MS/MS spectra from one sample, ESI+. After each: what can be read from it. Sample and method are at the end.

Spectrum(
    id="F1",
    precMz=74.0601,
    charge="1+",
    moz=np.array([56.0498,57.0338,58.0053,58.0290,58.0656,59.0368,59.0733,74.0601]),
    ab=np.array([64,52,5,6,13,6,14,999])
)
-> Ion C3H8NO+, likely [M+H]+ of C3H7NO; structure open. It comes off at 0.1 min. CE 40.
Assigned peaks: 56.0498 C3H6N+; 57.0338 C3H5O+; 58.0290 C2H4NO+; 74.0601 C3H8NO+ precursor
Candidates for C3H7NO [M+H]+, with the chance of each: Aminoacetone, CC(=O)CN: 43%; Propanamide, CCC(N)=O: 4%; 3-Aminopropanal, NCCC=O: 3%; not listed: 50%

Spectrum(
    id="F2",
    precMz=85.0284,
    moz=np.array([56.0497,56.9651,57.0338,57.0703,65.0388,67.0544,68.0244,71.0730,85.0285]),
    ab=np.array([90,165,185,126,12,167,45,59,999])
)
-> Ion C4H5O2+, likely [M+H]+ of C4H4O2; structure open. The spectrum may be mixed. It comes off at 0.1 min. CE 40.

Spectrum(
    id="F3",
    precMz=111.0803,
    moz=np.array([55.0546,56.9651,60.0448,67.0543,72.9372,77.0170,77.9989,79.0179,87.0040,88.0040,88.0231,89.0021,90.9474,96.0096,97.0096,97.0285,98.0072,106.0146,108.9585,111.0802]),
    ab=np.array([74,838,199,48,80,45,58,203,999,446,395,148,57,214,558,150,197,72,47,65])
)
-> Best ion formula, uncertain: C7H11O+. A better scan would help confirm this. Much of the strong signal is not assigned to this ion. The spectrum may be mixed. It comes off at 0.1 min. CE 40.

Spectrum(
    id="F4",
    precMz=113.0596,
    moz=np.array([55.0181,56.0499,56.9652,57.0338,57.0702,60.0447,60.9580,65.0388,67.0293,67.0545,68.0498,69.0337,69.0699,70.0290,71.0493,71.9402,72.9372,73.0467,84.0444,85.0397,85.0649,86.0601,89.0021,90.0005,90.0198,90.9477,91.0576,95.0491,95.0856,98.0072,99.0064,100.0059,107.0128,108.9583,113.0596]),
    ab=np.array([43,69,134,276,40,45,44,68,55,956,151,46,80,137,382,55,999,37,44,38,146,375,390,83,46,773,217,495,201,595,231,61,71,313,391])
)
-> Ion C6H9O2+, likely [M+H]+ of C6H8O2; structure open. Much of the strong signal is not assigned to this ion. The spectrum may be mixed. It comes off at 0.1 min. CE 40.

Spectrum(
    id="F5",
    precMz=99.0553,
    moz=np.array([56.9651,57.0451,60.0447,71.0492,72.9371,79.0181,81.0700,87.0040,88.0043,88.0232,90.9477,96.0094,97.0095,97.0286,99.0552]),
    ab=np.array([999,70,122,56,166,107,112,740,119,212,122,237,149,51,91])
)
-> Best ion formula, uncertain: C4H7N2O+. The call may need more than this one scan. Much of the strong signal is not assigned to this ion. The spectrum may be mixed. It comes off at 0.1 min. CE 40.

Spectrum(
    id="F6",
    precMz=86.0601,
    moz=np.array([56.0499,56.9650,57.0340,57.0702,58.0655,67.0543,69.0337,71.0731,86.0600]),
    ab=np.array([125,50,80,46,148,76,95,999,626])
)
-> Ion C4H8NO+, likely [M+H]+ of C4H7NO; structure open. The spectrum may be mixed. It comes off at 0.1 min. CE 40.

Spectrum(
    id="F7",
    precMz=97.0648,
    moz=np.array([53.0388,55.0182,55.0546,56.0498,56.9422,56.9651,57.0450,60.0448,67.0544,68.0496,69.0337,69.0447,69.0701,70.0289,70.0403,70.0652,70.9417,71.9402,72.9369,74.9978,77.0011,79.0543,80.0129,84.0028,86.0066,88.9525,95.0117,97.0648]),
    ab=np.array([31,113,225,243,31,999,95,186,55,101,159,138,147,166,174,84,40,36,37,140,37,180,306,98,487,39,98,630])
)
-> Best ion formula, uncertain: C6H9O+. This ion alone may not settle the call. The spectrum may be mixed. It comes off at 0.2 min. CE 40.

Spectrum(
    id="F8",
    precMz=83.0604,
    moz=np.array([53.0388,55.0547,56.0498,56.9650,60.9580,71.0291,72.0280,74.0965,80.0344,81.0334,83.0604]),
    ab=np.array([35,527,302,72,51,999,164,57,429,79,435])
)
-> Ion C4H7N2+, likely [M+H]+ of C4H6N2; structure open. It comes off at 0.1 min. CE 40.

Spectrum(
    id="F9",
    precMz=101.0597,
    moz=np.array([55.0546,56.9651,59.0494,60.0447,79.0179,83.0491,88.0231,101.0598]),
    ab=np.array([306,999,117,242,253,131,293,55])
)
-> Ion C5H9O2+, likely [M+H]+ of C5H8O2; structure open. Much of the strong signal is not assigned to this ion. It comes off at 0.1 min. CE 40.

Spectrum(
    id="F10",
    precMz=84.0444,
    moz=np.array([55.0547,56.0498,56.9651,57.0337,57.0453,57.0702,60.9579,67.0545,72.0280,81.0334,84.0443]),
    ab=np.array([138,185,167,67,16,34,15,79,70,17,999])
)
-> Best ion formula, uncertain: C4H6NO+. May be an in-source fragment. The spectrum may be mixed. It comes off at 0.2 min. CE 40.

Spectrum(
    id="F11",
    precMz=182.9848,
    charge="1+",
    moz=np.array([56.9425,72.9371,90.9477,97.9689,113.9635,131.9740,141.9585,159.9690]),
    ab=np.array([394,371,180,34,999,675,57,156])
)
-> Likely inorganic or metal-containing ion. It comes off at 0.2 min. CE 40.

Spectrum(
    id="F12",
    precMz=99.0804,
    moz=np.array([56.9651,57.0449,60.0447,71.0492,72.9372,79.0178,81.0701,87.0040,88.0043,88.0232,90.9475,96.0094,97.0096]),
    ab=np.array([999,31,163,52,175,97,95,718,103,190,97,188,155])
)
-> Best ion formula, uncertain: C6H11O+. The call may need more than this one scan. Much of the strong signal is not assigned to this ion. The spectrum may be mixed. It comes off at 0.2 min. CE 40.

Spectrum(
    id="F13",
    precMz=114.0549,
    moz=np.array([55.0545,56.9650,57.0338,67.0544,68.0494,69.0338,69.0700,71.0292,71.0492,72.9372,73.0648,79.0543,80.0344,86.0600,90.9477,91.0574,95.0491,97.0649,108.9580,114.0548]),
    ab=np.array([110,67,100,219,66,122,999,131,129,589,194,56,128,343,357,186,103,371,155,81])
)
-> Ion C5H8NO2+, likely [M+H]+ of C5H7NO2; structure open. Much of the strong signal is not assigned to this ion. The spectrum may be mixed. It comes off at 0.1 min. CE 40.

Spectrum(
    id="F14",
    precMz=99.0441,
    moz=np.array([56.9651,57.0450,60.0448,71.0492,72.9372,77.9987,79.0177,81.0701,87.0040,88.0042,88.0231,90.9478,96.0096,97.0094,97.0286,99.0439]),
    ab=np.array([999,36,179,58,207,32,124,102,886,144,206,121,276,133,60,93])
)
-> Best ion formula, uncertain: C5H7O2+. The call may need more than this one scan. Much of the strong signal is not assigned to this ion. The spectrum may be mixed. It comes off at 0.1 min. CE 40.

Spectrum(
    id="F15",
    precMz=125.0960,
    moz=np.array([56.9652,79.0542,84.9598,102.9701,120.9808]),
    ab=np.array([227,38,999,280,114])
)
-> Best ion formula, uncertain: C8H13O+. A better scan would help confirm this. Much of the strong signal is not assigned to this ion. The spectrum may be mixed. It comes off at 0.2 min. CE 40.

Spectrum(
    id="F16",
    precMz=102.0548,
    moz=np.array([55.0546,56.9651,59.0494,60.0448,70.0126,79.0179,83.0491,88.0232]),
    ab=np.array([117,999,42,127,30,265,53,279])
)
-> Best ion formula, uncertain: C4H8NO2+. Much of the strong signal is not assigned to this ion. The spectrum may be mixed. It comes off at 0.1 min. CE 40.

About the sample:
Sample origin: Canis lupus familiaris
Acquired on: Thermo Q Exactive Orbitrap
Material: serum
This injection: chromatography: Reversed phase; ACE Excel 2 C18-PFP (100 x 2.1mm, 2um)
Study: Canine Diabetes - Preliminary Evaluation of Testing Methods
